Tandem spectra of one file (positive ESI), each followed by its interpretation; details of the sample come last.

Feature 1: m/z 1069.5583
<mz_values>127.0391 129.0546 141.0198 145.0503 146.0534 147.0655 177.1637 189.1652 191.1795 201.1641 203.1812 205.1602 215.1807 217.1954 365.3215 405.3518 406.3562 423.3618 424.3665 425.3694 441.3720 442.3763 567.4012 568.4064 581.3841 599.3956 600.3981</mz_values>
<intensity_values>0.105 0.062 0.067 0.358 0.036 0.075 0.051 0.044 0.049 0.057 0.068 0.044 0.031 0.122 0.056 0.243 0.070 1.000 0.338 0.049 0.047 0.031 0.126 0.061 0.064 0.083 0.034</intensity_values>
<ion>"C6H7O3+" "C6H9O3+" "" "C6H9O4+" "" "C6H11O4+" "C13H21+" "C14H21+" "C14H23+" "C15H21+" "C15H23+" "C14H21O+" "" "C16H25+" "C27H41+" "C30H45+" "" "C30H47O+" "" "" "C30H49O2+" "" "" "" "" "C36H55O7+" ""</ion>
Call: Likely Soyasaponin bg, CC1=C(O)C(=O)CC(OC2CC(C)(C)CC3C4=CCC5C6(C)CCC(OC7OC(C(=O)O)C(O)C(O)C7OC7OC(CO)C(O)C(O)C7OC7OC(C)C(O)C(O)C7O)C(C)(CO)C6CCC5(C)C4(C)CCC23C)O1 or a close isomer (C54H84O21, [M+H]+). Estimated probability 0.72. Retention 342 s.
Candidates for C54H84O21 [M+H]+, with the chance of each: Soyasaponin bg, CC1=C(O)C(=O)CC(OC2CC(C)(C)CC3C4=CCC5C6(C)CCC(OC7OC(C(=O)O)C(O)C(O)C7OC7OC(CO)C(O)C(O)C7OC7OC(C)C(O)C(O)C7O)C(C)(CO)C6CCC5(C)C4(C)CCC23C)O1: 0.72 | not listed: 0.28

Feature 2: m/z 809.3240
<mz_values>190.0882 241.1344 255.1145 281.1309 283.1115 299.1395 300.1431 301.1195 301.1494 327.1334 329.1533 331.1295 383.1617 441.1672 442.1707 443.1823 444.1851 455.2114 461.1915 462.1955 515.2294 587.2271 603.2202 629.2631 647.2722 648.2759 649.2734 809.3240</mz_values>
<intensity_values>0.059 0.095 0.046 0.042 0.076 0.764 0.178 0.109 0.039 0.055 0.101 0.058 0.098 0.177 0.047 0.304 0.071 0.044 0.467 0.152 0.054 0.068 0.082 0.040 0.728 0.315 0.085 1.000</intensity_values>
<ion>"" "C15H17N2O+" "C15H15N2O2+" "C17H17N2O2+" "" "C17H19N2O3+" "" "C16H17N2O4+" "C11H25O9+" "C18H19N2O4+" "" "C17H19N2O5+" "C21H23N2O5+" "" "" "" "" "" "" "" "" "" "C29H35N2O12+" "C34H37N4O8+" "" "" "C30H41N4O12+" "C40H49N4O14+ (precursor)"</ion>
Call: Best ion formula, uncertain: C40H49N4O14+. Estimated probability 0.58. Retention 309 s.

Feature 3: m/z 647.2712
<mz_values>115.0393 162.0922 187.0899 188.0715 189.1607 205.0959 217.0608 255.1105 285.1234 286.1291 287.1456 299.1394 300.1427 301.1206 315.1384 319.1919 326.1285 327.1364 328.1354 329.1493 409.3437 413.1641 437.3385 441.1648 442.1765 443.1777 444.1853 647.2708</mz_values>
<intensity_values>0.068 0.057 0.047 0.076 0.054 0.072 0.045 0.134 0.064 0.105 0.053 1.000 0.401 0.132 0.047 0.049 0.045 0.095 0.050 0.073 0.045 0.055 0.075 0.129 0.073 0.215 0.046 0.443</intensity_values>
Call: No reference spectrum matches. Formula: undetermined. Low-mass fragments fit 115.0393 C5H7O3+. Retention 336 s.

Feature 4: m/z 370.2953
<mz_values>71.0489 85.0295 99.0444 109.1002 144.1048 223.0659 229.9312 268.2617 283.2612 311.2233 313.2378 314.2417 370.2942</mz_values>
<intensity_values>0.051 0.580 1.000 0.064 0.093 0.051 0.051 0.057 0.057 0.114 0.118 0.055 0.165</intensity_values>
<ion>"C4H7O+" "C4H5O2+" "C5H7O2+" "" "" "" "" "" "" "C18H31O4+ (C3H9N lost)" "C18H33O4+ (C3H7N lost)" "" "C21H40NO4+ (precursor)"</ion>
Call: Likely formula C21H40NO4 ([M]+, ion C21H40NO4+). Estimated probability 0.75. Retention 360 s.

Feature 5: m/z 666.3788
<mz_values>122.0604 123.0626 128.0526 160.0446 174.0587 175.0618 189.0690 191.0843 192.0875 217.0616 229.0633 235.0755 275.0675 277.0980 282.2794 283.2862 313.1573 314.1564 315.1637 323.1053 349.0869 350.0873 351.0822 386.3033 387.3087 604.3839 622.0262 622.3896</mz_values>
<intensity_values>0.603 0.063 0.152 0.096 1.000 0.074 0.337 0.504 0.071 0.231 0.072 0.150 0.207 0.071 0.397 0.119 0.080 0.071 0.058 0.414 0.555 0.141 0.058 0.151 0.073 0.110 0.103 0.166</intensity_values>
<ion>"C7H8NO+" "" "C6H10NS+" "" "C7H12NO2S+" "" "C7H13N2O2S+" "" "" "C11H9N2O3+" "" "" "C13H11N2O5+" "C17H13N2O2+" "C18H36NO+" "" "" "" "C16H27O4S+" "" "" "" "" "C20H40N3O4+" "" "C34H54NO8+ (H2N2S lost)" "" "C33H56N3O6S+ (CO2 lost)"</ion>
Call: Best ion formula, uncertain: C34H56N3O8S+. Estimated probability 0.65. Retention 377 s.

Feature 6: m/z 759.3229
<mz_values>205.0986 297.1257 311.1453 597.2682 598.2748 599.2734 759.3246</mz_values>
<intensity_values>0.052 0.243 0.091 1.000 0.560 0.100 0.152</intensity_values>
<ion>"C11H13N2O2+" "C17H17N2O3+" "" "C33H41O10+" "" "" "C40H47N4O11+ (precursor)"</ion>
Call: Likely formula C40H46N4O11 ([M+H]+, ion C40H47N4O11+). Estimated probability 0.86. Retention 318 s.

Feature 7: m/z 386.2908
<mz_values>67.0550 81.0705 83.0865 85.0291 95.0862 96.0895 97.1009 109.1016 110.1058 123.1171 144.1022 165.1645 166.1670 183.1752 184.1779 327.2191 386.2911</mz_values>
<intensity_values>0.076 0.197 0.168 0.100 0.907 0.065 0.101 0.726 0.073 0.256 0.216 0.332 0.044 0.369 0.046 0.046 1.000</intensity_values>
<ion>"C5H7+" "C6H9+" "C6H11+" "C4H5O2+" "C7H11+" "" "C7H13+" "C8H13+" "" "C9H15+" "C7H14NO2+" "C12H21+" "" "C12H23O+" "" "C18H31O5+ (C3H9N lost)" "C21H40NO5+ (precursor)"</ion>
Call: Likely formula C21H39NO5 ([M+H]+, ion C21H40NO5+). Estimated probability 0.85. Retention 326 s.

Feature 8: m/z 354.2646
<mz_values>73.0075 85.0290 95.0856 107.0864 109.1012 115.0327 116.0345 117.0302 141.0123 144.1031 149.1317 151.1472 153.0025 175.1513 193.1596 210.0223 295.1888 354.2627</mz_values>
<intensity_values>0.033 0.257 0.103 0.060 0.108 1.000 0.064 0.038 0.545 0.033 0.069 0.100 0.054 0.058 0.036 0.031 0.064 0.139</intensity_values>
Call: Composition C20H36NO4+; not identified further. A better scan would help confirm this. Much of the strong signal is not assigned to this ion. Retention 314 s.

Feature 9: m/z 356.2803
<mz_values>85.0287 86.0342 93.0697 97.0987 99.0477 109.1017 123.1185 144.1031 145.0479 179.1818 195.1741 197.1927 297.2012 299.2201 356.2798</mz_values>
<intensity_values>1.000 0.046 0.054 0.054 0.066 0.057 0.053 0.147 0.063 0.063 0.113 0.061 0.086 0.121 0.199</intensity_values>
<ion>"C4H5O2+" "" "C7H9+" "" "" "C8H13+" "" "C7H14NO2+" "" "" "C13H23O+" "" "" "" "C20H38NO4+ (precursor)"</ion>
Call: Composition C20H38NO4+; not identified further. A better scan would help confirm this. Estimated probability 0.93. Retention 342 s.

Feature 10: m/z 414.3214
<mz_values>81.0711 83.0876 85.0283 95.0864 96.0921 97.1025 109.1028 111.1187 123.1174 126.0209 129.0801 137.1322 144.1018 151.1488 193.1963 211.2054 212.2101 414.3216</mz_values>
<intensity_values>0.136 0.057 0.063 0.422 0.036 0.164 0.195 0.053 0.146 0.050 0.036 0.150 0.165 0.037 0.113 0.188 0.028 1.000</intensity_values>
<ion>"" "" "C4H5O2+" "C7H11+" "" "" "" "" "C9H15+" "" "" "C10H17+" "C7H14NO2+" "C11H19+" "C14H25+" "C14H27O+" "" "C23H44NO5+ (precursor)"</ion>
Call: Tentatively the lipid CAR 16:1;O (C23H43NO5, [M+H]+). Estimated probability 0.52. Retention 362 s.

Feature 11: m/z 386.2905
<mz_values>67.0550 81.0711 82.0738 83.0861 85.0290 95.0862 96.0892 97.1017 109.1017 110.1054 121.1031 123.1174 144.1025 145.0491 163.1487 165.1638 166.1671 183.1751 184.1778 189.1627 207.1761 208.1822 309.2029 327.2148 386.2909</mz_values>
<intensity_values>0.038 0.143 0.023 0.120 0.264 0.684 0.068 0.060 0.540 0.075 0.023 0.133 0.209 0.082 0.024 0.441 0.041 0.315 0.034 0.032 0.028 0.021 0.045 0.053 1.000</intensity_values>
<ion>"C5H7+" "C6H9+" "" "C6H11+" "C4H5O2+" "C7H11+" "" "C7H13+" "C8H13+" "" "" "C9H15+" "C7H14NO2+" "C6H9O4+" "" "C12H21+" "" "C12H23O+" "" "" "C14H23O+" "" "" "" "C21H40NO5+ (precursor)"</ion>
Call: Likely formula C21H39NO5 ([M+H]+, ion C21H40NO5+). Estimated probability 0.85. Retention 321 s.

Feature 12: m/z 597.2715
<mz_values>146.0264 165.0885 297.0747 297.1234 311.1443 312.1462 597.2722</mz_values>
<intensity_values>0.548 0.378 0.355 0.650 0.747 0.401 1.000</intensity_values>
<ion>"" "" "C15H11N3O4+•" "C17H17N2O3+" "C23H19O+" "C15H22NO6+" "C34H37N4O6+ (precursor)"</ion>
Call: Composition C34H37N4O6+; not identified further. A better scan would help confirm this. Estimated probability 0.95. Retention 358 s.

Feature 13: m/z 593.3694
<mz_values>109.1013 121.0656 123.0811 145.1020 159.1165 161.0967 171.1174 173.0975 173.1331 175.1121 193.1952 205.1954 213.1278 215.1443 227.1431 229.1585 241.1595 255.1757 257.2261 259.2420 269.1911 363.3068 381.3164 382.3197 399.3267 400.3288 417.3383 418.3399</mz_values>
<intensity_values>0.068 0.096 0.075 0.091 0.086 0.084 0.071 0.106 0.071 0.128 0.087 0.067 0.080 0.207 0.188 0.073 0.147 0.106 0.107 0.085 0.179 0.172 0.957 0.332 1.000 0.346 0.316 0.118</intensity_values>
<ion>"C8H13+" "C8H9O+" "C8H11O+" "C11H13+" "C12H15+" "C11H13O+" "C13H15+" "C12H13O+" "C13H17+" "C12H15O+" "C14H25+" "C15H25+" "C15H17O+" "C15H19O+" "C16H19O+" "C16H21O+" "C17H21O+" "C18H23O+" "C19H29+" "C19H31+" "C19H25O+" "C27H39+" "C27H41O+" "" "C27H43O2+" "" "C27H45O3+" ""</ion>
Call: Likely formula C33H52O9 ([M+H]+, ion C33H53O9+). Estimated probability 0.75. Retention 363 s.

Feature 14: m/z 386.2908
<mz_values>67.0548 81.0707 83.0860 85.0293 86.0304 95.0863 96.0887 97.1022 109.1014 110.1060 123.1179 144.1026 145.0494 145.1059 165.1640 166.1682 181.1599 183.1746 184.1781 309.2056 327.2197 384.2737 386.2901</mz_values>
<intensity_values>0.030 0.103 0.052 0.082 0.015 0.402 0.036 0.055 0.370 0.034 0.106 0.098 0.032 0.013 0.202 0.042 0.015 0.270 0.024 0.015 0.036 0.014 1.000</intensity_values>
<ion>"C5H7+" "C6H9+" "C6H11+" "C4H5O2+" "" "C7H11+" "" "C7H13+" "C8H13+" "" "C9H15+" "C7H14NO2+" "C6H9O4+" "" "C12H21+" "" "" "C12H23O+" "" "" "" "" "C21H40NO5+ (precursor)"</ion>
Call: Likely formula C21H39NO5 ([M+H]+, ion C21H40NO5+). Estimated probability 0.85. Retention 323 s.

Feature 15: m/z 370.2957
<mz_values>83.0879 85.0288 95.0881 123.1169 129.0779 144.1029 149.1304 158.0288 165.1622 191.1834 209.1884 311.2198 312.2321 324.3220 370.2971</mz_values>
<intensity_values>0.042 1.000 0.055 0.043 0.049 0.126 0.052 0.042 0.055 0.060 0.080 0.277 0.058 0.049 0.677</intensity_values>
<ion>"" "C4H5O2+" "" "C9H15+" "" "C7H14NO2+" "" "" "" "" "" "" "" "" "C21H40NO4+ (precursor)"</ion>
Call: Tentatively the lipid CAR 14:1 (C21H40NO4, [M]+). A better scan would help confirm this. Estimated probability 0.59. Retention 351 s.

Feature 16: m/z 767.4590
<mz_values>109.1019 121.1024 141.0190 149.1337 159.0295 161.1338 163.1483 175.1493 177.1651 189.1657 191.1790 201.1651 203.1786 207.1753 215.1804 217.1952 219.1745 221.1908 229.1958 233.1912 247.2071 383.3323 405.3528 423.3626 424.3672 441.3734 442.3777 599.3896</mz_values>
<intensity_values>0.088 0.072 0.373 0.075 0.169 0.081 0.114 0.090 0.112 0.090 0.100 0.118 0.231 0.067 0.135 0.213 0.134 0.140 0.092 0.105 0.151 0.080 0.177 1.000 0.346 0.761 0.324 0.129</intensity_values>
<ion>"C8H13+" "C9H13+" "C6H5O4+" "C11H17+" "C6H7O5+" "C12H17+" "C12H19+" "C13H19+" "C13H21+" "" "C14H23+" "C15H21+" "" "C14H23O+" "C16H23+" "C16H25+" "C15H23O+" "C15H25O+" "C17H25+" "C16H25O+" "C17H27O+" "C27H43O+" "C30H45+" "C30H47O+" "" "C30H49O2+" "" ""</ion>
Call: Likely Soyasaponin IV, CC1(C)CC(O)C2(C)CCC3(C)C(=CCC4C5(C)CCC(OC6OC(C(=O)O)C(O)C(O)C6OC6OCC(O)C(O)C6O)C(C)(CO)C5CCC43C)C2C1 or a close isomer (C41H66O13, [M+H]+). Estimated probability 0.85. Retention 335 s.
Candidates for C41H66O13 [M+H]+, with the chance of each: Soyasaponin IV, CC1(C)CC(O)C2(C)CCC3(C)C(=CCC4C5(C)CCC(OC6OC(C(=O)O)C(O)C(O)C6OC6OCC(O)C(O)C6O)C(C)(CO)C5CCC43C)C2C1: 0.31 | CC1(C)CC(O)C2(C)CCC3(C)C(=CCC4C5(C)CCC(OC6OC(C(=O)O)C(O)C(O)C6OC6OC(CO)C(O)C6O)C(C)(CO)C5CCC43C)C2C1: 0.05 | not listed: 0.64

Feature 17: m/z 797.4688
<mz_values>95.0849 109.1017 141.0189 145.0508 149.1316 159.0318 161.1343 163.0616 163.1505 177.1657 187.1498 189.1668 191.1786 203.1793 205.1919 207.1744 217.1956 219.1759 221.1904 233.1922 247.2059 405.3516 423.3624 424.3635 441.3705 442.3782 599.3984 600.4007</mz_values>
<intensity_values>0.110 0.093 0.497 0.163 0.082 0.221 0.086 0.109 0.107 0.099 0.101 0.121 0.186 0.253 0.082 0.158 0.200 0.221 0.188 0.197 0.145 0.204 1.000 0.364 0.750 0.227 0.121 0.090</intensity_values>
<ion>"C7H11+" "C8H13+" "C6H5O4+" "C6H9O4+" "" "" "" "" "" "" "" "" "" "C15H23+" "" "C14H23O+" "C16H25+" "C15H23O+" "C15H25O+" "" "C17H27O+" "C30H45+" "C30H47O+" "" "" "" "" ""</ion>
Call: [M+H]+ of C42H68O14; a weak lead is Soyasaponin III, CC1(C)CC(O)C2(C)CCC3(C)C(=CCC4C5(C)CCC(OC6OC(C(=O)O)C(O)C(O)C6OC6OC(CO)C(O)C(O)C6O)C(C)(CO)C5CCC43C)C2C1 or something close to it. Estimated probability 0.67. Retention 333 s.
Candidates for C42H68O14 [M+H]+, with the chance of each: Soyasaponin III, CC1(C)CC(O)C2(C)CCC3(C)C(=CCC4C5(C)CCC(OC6OC(C(=O)O)C(O)C(O)C6OC6OC(CO)C(O)C(O)C6O)C(C)(CO)C5CCC43C)C2C1: 0.67 | CC1(C)CC2C3=CCC4C5(C)CCC(OC6OC(C(=O)O)C(O)C(O)C6OC6OC(CO)C(O)C(O)C6O)C(C)(CO)C5CCC4(C)C3(C)CCC2(C)CC1O: 0.07 | not listed: 0.26

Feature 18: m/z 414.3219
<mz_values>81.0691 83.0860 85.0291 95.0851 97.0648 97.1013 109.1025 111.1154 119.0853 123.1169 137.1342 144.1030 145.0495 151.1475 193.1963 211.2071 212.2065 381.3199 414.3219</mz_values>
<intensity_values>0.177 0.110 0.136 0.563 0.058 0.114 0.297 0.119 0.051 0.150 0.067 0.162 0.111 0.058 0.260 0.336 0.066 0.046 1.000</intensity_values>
<ion>"" "C6H11+" "C4H5O2+" "C7H11+" "C6H9O+" "C7H13+" "C8H13+" "" "C9H11+" "C9H15+" "" "C7H14NO2+" "C6H9O4+" "" "C14H25+" "C14H27O+" "" "" "C23H44NO5+ (precursor)"</ion>
Call: Tentatively the lipid CAR 16:1;O (C23H43NO5, [M+H]+). Estimated probability 0.52. Retention 358 s.

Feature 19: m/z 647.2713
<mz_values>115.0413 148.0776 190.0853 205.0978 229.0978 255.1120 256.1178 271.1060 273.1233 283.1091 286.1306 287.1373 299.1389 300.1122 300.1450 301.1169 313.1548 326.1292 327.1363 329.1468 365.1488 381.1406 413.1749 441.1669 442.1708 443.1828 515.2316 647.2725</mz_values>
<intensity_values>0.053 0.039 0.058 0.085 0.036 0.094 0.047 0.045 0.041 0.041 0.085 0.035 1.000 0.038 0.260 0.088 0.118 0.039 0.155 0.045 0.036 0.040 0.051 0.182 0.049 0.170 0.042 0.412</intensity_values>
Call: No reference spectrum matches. Formula candidates: C34H39N4O9+ 0.12. Retention 345 s.

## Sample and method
Source: Acinonyx jubatus
Instrument: maXis
Preparation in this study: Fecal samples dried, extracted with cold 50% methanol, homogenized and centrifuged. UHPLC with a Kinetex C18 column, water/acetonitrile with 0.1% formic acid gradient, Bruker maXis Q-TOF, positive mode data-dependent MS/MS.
Method: C18 UHPLC, maXis Q-TOF, positive mode
Extract: 50% methanol
Material: feces
Treatment: beef-only diet
Data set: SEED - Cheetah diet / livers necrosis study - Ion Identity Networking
Tags: cheetah, liver, diet, food, fecal
